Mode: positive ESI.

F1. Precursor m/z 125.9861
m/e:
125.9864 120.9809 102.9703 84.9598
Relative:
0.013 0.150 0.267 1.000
Reads as calcium adduct ion (CaC3H4NO2+). Eluted at 3.7 min.

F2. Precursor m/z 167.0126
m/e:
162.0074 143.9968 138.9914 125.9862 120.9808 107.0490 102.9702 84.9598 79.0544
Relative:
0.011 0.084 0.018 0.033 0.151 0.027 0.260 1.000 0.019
Likely inorganic or metal-containing ion. Eluted at 3.4 min.

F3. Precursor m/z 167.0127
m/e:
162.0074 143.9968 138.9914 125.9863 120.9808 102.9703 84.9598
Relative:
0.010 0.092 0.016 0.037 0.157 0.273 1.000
Likely inorganic or metal-containing ion. Eluted at 3.8 min.

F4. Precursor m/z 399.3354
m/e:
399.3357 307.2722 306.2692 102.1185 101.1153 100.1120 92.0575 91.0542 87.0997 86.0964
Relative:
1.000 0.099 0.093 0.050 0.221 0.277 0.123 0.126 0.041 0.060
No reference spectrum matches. Formula: undetermined. Fragments with one fitting formula: 100.1120 C6H14N+, 91.0542 C7H7+, 86.0964 C5H12N+. Commonly read as 91.0542 (benzyl or tropylium), 86.0964 (leucine or isoleucine immonium), though other structures fit. Eluted at 4.8 min.

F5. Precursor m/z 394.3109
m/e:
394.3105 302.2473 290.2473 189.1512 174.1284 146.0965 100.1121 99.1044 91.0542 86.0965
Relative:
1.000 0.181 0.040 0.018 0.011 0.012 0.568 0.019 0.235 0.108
Ion C27H40NO+, likely [M]+ of C27H40NO; structure open. Eluted at 4.9 min.
Peak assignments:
  m/z 86.0965 C5H12N+
  m/z 91.0542 C7H7+
  m/z 100.1121 C6H14N+
  m/z 290.2473 C19H32NO+
  m/z 302.2473 C20H32NO+
  m/z 394.3105 C27H40NO+ (precursor)

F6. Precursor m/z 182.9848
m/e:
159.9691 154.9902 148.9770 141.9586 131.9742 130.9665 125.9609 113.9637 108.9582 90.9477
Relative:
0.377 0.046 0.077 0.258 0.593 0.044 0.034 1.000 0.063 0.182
Likely inorganic or metal-containing ion. Eluted at 4.8 min.

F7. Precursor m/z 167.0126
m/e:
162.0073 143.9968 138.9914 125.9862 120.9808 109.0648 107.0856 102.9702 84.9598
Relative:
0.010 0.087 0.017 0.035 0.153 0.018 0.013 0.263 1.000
Likely inorganic or metal-containing ion. Eluted at 3.7 min.

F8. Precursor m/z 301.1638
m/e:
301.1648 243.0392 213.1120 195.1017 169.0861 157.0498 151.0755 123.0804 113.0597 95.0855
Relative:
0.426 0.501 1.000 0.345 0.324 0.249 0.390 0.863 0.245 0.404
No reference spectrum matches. Formula: undetermined. Fragments with one fitting formula: 123.0804 C8H11O+, 113.0597 C6H9O2+, 95.0855 C7H11+. Eluted at 3.6 min.

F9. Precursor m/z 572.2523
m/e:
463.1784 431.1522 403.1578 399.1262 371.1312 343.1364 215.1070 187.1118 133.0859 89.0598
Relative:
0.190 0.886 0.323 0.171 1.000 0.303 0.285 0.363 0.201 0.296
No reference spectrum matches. Formula: undetermined. Fragments with one fitting formula: 133.0859 C6H13O3+, 89.0598 C4H9O2+. Commonly read as 133.0859 (polyethylene glycol unit), 89.0598 (polyethylene glycol unit), though other structures fit. Eluted at 4.9 min.

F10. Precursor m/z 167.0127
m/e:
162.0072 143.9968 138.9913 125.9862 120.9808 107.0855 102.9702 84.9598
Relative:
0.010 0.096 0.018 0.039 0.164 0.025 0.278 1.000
Likely inorganic or metal-containing ion. Eluted at 4.0 min.

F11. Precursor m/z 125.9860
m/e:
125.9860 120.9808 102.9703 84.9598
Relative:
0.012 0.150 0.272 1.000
Reads as calcium adduct ion (CaC3H4NO2+). Eluted at 3.8 min.

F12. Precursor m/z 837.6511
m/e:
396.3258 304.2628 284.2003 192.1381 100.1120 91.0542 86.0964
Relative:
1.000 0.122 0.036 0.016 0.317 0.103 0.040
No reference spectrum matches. Formula: undetermined. Fragments with one fitting formula: 100.1120 C6H14N+, 91.0542 C7H7+. Eluted at 4.9 min.

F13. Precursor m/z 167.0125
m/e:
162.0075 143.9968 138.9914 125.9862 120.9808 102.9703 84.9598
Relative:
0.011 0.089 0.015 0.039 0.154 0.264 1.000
Likely inorganic or metal-containing ion. Eluted at 3.6 min.

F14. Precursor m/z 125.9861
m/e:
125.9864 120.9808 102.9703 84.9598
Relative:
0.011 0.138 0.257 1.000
Reads as calcium adduct ion (CaC3H4NO2+). Eluted at 3.3 min.

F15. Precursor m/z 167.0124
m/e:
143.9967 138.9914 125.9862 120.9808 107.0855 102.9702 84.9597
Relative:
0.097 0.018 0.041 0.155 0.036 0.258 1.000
Likely inorganic or metal-containing ion. Eluted at 3.9 min.

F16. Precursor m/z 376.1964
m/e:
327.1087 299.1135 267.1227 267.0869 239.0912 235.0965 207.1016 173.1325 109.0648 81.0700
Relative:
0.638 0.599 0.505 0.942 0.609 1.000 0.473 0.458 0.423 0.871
Ion formula probably C17H30NO8+. This scan alone may not settle the call. Eluted at 4.1 min.

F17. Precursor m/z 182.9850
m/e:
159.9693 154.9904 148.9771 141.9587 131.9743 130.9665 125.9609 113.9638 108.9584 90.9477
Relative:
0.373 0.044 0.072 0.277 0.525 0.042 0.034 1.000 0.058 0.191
Reads as iron adduct ion (FeC5H7N2O2+). Eluted at 4.3 min.

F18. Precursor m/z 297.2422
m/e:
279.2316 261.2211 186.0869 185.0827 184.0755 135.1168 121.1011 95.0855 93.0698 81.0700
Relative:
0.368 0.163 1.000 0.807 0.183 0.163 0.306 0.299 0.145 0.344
Ion formula probably C18H33O3+. Eluted at 4.8 min.
Peak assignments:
  m/z 81.0700 C6H9+
  m/z 93.0698 C7H9+
  m/z 95.0855 C7H11+
  m/z 121.1011 C9H13+
  m/z 135.1168 C10H15+
  m/z 261.2211 C18H29O+
  m/z 279.2316 C18H31O2+

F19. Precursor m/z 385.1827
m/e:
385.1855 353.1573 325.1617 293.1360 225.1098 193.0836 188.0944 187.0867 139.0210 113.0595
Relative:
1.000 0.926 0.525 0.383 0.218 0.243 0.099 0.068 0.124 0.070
Ion C17H30NaO8+, likely [M+Na]+ of C17H30O8; structure open. Eluted at 3.5 min.
Peak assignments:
  m/z 113.0595 C6H9O2+
  m/z 193.0836 C9H14NaO3+
  m/z 225.1098 C10H18NaO4+
  m/z 293.1360 C14H22NaO5+
  m/z 325.1617 C15H26NaO6+
  m/z 353.1573 C16H26NaO7+
  m/z 385.1855 C17H30NaO8+ (precursor)

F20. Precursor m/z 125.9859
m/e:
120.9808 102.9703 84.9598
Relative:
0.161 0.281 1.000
Reads as calcium adduct ion (CaC3H4NO2+). Eluted at 3.6 min.

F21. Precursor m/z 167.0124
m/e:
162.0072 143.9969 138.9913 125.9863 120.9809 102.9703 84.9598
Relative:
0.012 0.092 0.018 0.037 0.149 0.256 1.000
Likely inorganic or metal-containing ion. Eluted at 4.4 min.

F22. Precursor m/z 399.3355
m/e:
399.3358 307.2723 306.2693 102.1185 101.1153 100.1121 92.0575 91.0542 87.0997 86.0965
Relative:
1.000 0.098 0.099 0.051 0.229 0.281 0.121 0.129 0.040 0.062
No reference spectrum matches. Formula: undetermined. Fragments with one fitting formula: 100.1121 C6H14N+, 91.0542 C7H7+, 86.0965 C5H12N+. Commonly read as 91.0542 (benzyl or tropylium), 86.0965 (leucine or isoleucine immonium), though other structures fit. Eluted at 4.9 min.

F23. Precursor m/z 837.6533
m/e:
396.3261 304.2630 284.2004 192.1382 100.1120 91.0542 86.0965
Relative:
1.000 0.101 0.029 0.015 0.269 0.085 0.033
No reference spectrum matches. Formula: undetermined. Fragments with one fitting formula: 100.1120 C6H14N+, 91.0542 C7H7+. Eluted at 4.9 min.

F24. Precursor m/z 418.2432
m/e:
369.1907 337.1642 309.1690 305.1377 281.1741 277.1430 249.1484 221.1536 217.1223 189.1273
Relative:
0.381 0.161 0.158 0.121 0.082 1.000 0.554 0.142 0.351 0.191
Ion C20H36NO8+, likely [M+NH4]+ of C20H32O8; structure open. Much of the strong signal is not assigned to this ion. Eluted at 4.7 min.

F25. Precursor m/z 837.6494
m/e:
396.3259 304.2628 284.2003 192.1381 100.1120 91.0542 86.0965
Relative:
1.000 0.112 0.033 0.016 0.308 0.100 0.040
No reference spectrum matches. Formula: undetermined. Fragments with one fitting formula: 100.1120 C6H14N+, 91.0542 C7H7+. Eluted at 4.9 min.

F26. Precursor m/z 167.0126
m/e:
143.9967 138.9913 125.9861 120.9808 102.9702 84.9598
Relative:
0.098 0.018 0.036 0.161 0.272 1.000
Likely inorganic or metal-containing ion. Eluted at 3.3 min.

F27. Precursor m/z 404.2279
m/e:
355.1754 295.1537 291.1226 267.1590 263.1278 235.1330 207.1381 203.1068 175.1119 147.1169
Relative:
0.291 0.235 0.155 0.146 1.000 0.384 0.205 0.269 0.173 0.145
Ion C19H34NO8+, likely [M+NH4]+ of C19H30O8; structure open. Eluted at 4.5 min.
Peak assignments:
  m/z 147.1169 C11H15+
  m/z 175.1119 C12H15O+
  m/z 203.1068 C13H15O2+
  m/z 207.1381 C13H19O2+
  m/z 267.1590 C15H23O4+
  m/z 291.1226 C16H19O5+
  m/z 295.1537 C16H23O5+
  m/z 355.1754 C18H27O7+

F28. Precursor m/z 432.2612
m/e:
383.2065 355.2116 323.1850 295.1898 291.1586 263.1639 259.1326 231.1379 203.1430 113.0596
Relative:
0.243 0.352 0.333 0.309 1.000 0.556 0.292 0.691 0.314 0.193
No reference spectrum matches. Formula: undetermined. Fragments with one fitting formula: 113.0596 C6H9O2+. Eluted at 5.0 min.

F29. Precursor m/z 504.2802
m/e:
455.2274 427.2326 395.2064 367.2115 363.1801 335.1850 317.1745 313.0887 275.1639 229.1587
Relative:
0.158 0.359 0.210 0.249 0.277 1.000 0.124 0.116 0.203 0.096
Ion formula probably C24H42NO10+. This scan alone may not settle the call. Much of the strong signal is not assigned to this ion. Eluted at 4.6 min.

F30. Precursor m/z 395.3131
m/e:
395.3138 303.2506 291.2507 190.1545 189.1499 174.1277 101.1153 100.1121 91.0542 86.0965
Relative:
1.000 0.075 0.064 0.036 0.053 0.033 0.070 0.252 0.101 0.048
Ion formula C27H40NO+; adduct and structure open. The selected precursor is its M+1 isotope peak. Eluted at 4.8 min.

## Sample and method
Species: Homo sapiens
Acquired on: Q Exactive
Material: tooth powder
Method: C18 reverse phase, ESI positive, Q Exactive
Clinical group: no disease reported
Extract: methanol-water (1:1)
Data set: phase2 1000 teeth
MassIVE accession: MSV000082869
